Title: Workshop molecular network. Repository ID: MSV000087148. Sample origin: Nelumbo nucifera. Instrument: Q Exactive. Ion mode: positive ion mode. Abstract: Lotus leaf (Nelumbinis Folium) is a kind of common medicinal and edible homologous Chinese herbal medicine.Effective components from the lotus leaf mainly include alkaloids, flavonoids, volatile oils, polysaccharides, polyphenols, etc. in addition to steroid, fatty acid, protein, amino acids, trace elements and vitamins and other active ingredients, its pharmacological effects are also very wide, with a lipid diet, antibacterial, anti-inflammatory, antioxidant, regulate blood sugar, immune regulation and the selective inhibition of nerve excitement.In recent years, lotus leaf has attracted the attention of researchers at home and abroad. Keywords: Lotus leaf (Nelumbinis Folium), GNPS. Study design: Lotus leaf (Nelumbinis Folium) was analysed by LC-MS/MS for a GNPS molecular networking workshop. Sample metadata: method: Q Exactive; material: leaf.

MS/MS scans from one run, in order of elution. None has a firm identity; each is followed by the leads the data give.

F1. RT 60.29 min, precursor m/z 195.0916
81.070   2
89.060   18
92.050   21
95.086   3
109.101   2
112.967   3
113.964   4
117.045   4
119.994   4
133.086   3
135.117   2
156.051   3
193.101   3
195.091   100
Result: Ion formula probably C13H11N2+. May be an in-source fragment.

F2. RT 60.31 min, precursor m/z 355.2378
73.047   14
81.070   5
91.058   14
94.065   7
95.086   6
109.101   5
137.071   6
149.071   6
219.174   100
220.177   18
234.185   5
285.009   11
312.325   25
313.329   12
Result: [M+H]+ of C22H30N2O2; a weak lead is 1-[(3,5-ditert-butyl-4-hydroxyphenyl)methyl]-3-phenylurea, CC(C)(C)c1cc(CNC(=O)Nc2ccccc2)cc(C(C)(C)C)c1O or something close to it.
Assigned peaks: 81.070 C6H9+ | 94.065 C6H8N+ | 95.086 C7H11+ | 109.101 C8H13+ | 137.071 C7H9N2O+ | 149.071 C8H9N2O+ | 219.174 C15H23O+ | 234.185 C15H24NO+
Chance of each structure for C22H30N2O2 [M+H]+: 1-[(3,5-ditert-butyl-4-hydroxyphenyl)methyl]-3-phenylurea, CC(C)(C)c1cc(CNC(=O)Nc2ccccc2)cc(C(C)(C)C)c1O 0.25 | something else 0.75

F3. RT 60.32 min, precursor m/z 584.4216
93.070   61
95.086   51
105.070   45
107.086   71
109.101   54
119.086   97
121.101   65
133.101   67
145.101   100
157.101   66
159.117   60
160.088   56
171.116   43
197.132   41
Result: By mass alone: 171.116 C13H15+, 159.117 C12H15+, 157.101 C12H13+, 145.101 C11H13+, 133.101 C10H13+, 121.101 C9H13+, 119.086 C9H11+, 109.101 C8H13+, 107.086 C8H11+, 105.070 C8H9+, 95.086 C7H11+, 93.070 C7H9+.

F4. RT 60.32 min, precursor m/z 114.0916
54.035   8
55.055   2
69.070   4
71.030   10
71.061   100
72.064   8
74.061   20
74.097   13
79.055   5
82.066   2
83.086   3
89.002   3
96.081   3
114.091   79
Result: Likely formula C6H11NO ([M+H]+, ion C6H12NO+).

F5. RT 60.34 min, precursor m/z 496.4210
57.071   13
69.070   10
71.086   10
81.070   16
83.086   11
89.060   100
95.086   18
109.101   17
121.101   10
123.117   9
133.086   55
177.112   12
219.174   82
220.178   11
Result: Ion formula probably C26H58NO7+. The call may need more than this one scan.
Assigned peaks: 57.071 C4H9+ | 69.070 C5H9+ | 71.086 C5H11+ | 81.070 C6H9+ | 83.086 C6H11+ | 95.086 C7H11+ | 109.101 C8H13+ | 121.101 C9H13+ | 123.117 C9H15+ | 219.174 C15H23O+
Chance of each structure for C26H54O7 [M+NH4]+: 3,6,9,12,15,18-Hexaoxadotriacontan-1-ol, CCCCCCCCCCCCCCOCCOCCOCCOCCOCCOCCO 0.24 | CCCCCCCCCCCCC(C)OCCOCCOCCOCCOCCOCCO (in silico) 0.04 | something else 0.72

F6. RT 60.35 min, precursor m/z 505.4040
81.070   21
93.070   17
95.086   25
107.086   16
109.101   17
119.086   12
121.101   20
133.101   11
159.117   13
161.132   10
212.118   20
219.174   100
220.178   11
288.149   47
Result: By mass alone: 161.132 C12H17+, 159.117 C12H15+, 133.101 C10H13+, 121.101 C9H13+, 119.086 C9H11+, 109.101 C8H13+, 107.086 C8H11+, 95.086 C7H11+, 93.070 C7H9+, 81.070 C6H9+.

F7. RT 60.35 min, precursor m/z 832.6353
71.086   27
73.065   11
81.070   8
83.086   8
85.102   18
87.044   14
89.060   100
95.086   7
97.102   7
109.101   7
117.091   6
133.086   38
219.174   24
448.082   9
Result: [M+NH4]+ of C42H86O14; a weak lead is CCCCCCCCCCCCCCCCOCCOCCOCCOCCOCCOCCOCCOCCOCCOCCOCCOCCOCCO or something close to it. Class: Organooxygen compounds.
Assigned peaks: 71.086 C5H11+ | 73.065 C4H9O+ | 81.070 C6H9+ | 83.086 C6H11+ | 85.102 C6H13+ | 87.044 C4H7O2+ | 89.060 C4H9O2+ | 95.086 C7H11+ | 97.102 C7H13+ | 109.101 C8H13+ | 117.091 C6H13O2+ | 133.086 C6H13O3+ | 219.174 C15H23O+
Chance of each structure for C42H86O14 [M+NH4]+: CCCCCCCCCCCCCCCCOCCOCCOCCOCCOCCOCCOCCOCCOCCOCCOCCOCCOCCO 0.54 | something else 0.46

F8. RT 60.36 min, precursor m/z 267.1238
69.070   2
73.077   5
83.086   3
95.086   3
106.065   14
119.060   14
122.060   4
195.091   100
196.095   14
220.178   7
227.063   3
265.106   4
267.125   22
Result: Ranked ion formulas (unconfirmed): C15H15N4O+ (score 0.76, explains 62%). If right, neutral C15H14N4O, [M+H]+. Under C15H15N4O+: assigned ions: 195.091 C13H11N2+, 119.060 C7H7N2+, 106.065 C7H8N+, 73.077 C3H9N2+.

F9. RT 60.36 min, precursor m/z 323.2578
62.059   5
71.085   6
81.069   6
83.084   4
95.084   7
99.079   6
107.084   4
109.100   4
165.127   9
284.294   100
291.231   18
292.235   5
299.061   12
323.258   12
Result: Ion formula probably C20H35O3+. Much of the strong signal is not assigned to this ion.

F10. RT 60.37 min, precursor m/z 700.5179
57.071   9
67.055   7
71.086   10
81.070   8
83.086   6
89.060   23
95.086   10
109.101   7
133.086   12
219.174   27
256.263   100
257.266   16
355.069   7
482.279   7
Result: By mass alone: 133.086 C6H13O3+, 109.101 C8H13+, 95.086 C7H11+, 89.060 C4H9O2+, 83.086 C6H11+, 81.070 C6H9+. Commonly read as 89.060 (polyethylene glycol unit), though other structures fit.

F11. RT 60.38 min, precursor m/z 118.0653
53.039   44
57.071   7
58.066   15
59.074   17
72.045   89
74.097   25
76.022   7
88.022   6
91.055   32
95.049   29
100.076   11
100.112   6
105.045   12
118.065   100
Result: Composition C8H8N+; not identified further.

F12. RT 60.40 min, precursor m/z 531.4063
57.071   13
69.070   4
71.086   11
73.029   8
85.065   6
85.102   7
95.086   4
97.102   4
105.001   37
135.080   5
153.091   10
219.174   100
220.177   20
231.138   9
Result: By mass alone: 85.102 C6H13+, 85.065 C5H9O+, 73.029 C3H5O2+, 71.086 C5H11+. Ranked ion formulas (unconfirmed): C30H59O5S+ (score 0.11, explains 83%).

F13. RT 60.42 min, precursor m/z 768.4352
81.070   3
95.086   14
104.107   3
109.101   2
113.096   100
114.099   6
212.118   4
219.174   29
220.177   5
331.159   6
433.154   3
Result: By mass alone: 113.096 C7H13O+, 95.086 C7H11+.

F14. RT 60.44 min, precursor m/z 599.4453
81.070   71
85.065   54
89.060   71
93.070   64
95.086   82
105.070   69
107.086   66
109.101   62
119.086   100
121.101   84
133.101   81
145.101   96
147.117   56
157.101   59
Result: By mass alone: 157.101 C12H13+, 147.117 C11H15+, 145.101 C11H13+, 133.101 C10H13+, 121.101 C9H13+, 119.086 C9H11+, 109.101 C8H13+, 107.086 C8H11+, 105.070 C8H9+, 95.086 C7H11+, 93.070 C7H9+, 89.060 C4H9O2+, 85.065 C5H9O+, 81.070 C6H9+. Commonly read as 89.060 (polyethylene glycol unit), though other structures fit.

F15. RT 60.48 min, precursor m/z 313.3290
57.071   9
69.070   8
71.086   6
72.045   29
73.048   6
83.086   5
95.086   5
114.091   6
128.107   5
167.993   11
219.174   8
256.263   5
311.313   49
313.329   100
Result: By mass alone: 95.086 C7H11+, 83.086 C6H11+, 72.045 C3H6NO+, 71.086 C5H11+.

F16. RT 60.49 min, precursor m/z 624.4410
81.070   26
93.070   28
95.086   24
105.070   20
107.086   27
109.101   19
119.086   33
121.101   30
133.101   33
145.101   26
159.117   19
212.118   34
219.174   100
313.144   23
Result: Ion formula probably C42H58NO3+.
Assigned peaks: 81.070 C6H9+ | 93.070 C7H9+ | 95.086 C7H11+ | 105.070 C8H9+ | 107.086 C8H11+ | 109.101 C8H13+ | 119.086 C9H11+ | 121.101 C9H13+ | 133.101 C10H13+ | 145.101 C11H13+ | 159.117 C12H15+ | 219.174 C15H23O+

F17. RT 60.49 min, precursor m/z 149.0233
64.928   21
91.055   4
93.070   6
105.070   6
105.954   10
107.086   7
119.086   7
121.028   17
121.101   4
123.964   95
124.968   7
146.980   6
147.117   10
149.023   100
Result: Ion formula probably C8H5O3+. Much of the strong signal is not assigned to this ion.

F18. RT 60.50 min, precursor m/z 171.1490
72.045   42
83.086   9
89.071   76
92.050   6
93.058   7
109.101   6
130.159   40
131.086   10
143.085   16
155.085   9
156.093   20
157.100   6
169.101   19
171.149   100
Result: Likely formula C9H18N2O ([M+H]+, ion C9H19N2O+).
Assigned peaks: 72.045 C3H6NO+ (loss of C6H13N) | 83.086 C6H11+ (loss of C3H8N2O) | 89.071 C3H9N2O+ (loss of C6H10) | 92.050 C6H6N+ (loss of C3H13NO) | 109.101 C8H13+ (loss of CH6N2O) | 171.149 C9H19N2O+ (precursor)

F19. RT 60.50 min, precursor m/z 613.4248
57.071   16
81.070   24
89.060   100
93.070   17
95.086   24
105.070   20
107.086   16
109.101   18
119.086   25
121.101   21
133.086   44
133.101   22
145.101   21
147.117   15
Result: By mass alone: 147.117 C11H15+, 145.101 C11H13+, 133.101 C10H13+, 133.086 C6H13O3+, 121.101 C9H13+, 119.086 C9H11+, 109.101 C8H13+, 107.086 C8H11+, 105.070 C8H9+, 95.086 C7H11+, 93.070 C7H9+, 89.060 C4H9O2+, 81.070 C6H9+. Commonly read as 133.086 (polyethylene glycol unit), 89.060 (polyethylene glycol unit), though other structures fit.

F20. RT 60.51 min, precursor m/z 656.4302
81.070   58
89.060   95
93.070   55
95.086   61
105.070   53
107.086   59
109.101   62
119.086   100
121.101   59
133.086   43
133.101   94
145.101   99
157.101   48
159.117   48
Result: By mass alone: 159.117 C12H15+, 157.101 C12H13+, 145.101 C11H13+, 133.101 C10H13+, 133.086 C6H13O3+, 121.101 C9H13+, 119.086 C9H11+, 109.101 C8H13+, 107.086 C8H11+, 105.070 C8H9+, 95.086 C7H11+, 93.070 C7H9+, 89.060 C4H9O2+, 81.070 C6H9+. Commonly read as 133.086 (polyethylene glycol unit), 89.060 (polyethylene glycol unit), though other structures fit.

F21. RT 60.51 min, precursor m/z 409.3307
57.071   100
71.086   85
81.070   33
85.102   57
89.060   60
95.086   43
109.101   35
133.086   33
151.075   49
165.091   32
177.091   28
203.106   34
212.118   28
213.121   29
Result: Likely formula C25H44O4 ([M+H]+, ion C25H45O4+).
Assigned peaks: 57.071 C4H9+ | 71.086 C5H11+ | 81.070 C6H9+ | 85.102 C6H13+ | 95.086 C7H11+ | 109.101 C8H13+ | 151.075 C9H11O2+ | 165.091 C10H13O2+ | 177.091 C11H13O2+ | 203.106 C13H15O2+

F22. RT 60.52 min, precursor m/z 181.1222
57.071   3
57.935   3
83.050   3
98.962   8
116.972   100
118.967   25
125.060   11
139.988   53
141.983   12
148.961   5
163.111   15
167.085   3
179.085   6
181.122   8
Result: Ion formula probably C11H17O2+. The call may need more than this one scan. Much of the strong signal is not assigned to this ion.

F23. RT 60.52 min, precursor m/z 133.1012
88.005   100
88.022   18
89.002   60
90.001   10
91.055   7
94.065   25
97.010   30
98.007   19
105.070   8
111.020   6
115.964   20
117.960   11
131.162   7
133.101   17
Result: Composition C10H13+; not identified further. May be an in-source fragment. Much of the strong signal is not assigned to this ion.

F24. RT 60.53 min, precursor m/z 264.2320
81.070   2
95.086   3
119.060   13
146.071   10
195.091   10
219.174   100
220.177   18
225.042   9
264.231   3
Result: Ion formula probably C17H30NO+.
Assigned peaks: 219.174 C15H23O+ (loss of C2H7N) | 264.231 C17H30NO+ (precursor)

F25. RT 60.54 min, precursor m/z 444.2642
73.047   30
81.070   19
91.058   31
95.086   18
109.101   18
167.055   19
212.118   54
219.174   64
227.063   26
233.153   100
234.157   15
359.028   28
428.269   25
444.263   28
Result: By mass alone: 109.101 C8H13+, 95.086 C7H11+, 81.070 C6H9+.

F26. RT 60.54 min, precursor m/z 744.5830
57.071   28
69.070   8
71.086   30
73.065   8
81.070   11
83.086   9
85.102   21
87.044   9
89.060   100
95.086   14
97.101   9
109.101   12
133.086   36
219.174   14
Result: [M+NH4]+ of C38H78O12; a weak lead is CCCCCCCCCCCCCCCCOCCOCCOCCOCCOCCOCCOCCOCCOCCOCCOCCO or something close to it. Class: Organooxygen compounds.
Assigned peaks: 57.071 C4H9+ | 69.070 C5H9+ | 71.086 C5H11+ | 73.065 C4H9O+ | 81.070 C6H9+ | 83.086 C6H11+ | 85.102 C6H13+ | 87.044 C4H7O2+ | 89.060 C4H9O2+ | 95.086 C7H11+ | 97.101 C7H13+ | 109.101 C8H13+ | 133.086 C6H13O3+ | 219.174 C15H23O+
Chance of each structure for C38H78O12 [M+NH4]+: CCCCCCCCCCCCCCCCOCCOCCOCCOCCOCCOCCOCCOCCOCCOCCOCCO 0.44 | something else 0.56

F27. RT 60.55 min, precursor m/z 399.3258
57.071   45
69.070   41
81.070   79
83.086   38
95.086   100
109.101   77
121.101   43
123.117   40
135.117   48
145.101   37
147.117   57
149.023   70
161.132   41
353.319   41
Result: Likely formula C27H42O2 ([M+H]+, ion C27H43O2+).
Assigned peaks: 57.071 C4H9+ | 69.070 C5H9+ | 81.070 C6H9+ | 83.086 C6H11+ | 95.086 C7H11+ | 109.101 C8H13+ | 121.101 C9H13+ | 123.117 C9H15+ | 135.117 C10H15+ | 145.101 C11H13+ | 147.117 C11H15+ | 161.132 C12H17+

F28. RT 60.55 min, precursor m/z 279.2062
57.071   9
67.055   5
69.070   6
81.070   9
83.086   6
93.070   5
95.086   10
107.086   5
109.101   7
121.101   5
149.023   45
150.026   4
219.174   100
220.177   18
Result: Likely formula C16H26N2O2 ([M+H]+, ion C16H27N2O2+).
Assigned peaks: 57.071 C4H9+ | 67.055 C5H7+ | 69.070 C5H9+ | 81.070 C6H9+ | 83.086 C6H11+ | 93.070 C7H9+ | 95.086 C7H11+ | 107.086 C8H11+ | 109.101 C8H13+ | 121.101 C9H13+ | 219.174 C15H23O+ (loss of CH4N2O)
Chance of each structure for C16H26N2O2 [M+H]+: (3,5-ditert-butyl-4-hydroxyphenyl)methylurea, CC(C)(C)c1cc(CNC(N)=O)cc(C(C)(C)C)c1O 0.22 | CN(Cc1cc(C(C)(C)C)c(O)c(C(C)(C)C)c1)N=O (in silico) 0.03 | something else 0.75

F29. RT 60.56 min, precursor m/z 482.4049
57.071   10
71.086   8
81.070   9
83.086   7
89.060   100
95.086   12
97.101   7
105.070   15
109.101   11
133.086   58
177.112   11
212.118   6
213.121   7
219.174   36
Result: Ion formula probably C25H56NO7+. The call may need more than this one scan.
Assigned peaks: 57.071 C4H9+ | 71.086 C5H11+ | 81.070 C6H9+ | 83.086 C6H11+ | 95.086 C7H11+ | 97.101 C7H13+ | 105.070 C8H9+ | 109.101 C8H13+ | 219.174 C15H23O+
Chance of each structure for C25H52O7 [M+NH4]+: CCCCCCCCCCCCCOCCOCCOCCOCCOCCOCCO 0.20 | something else 0.80
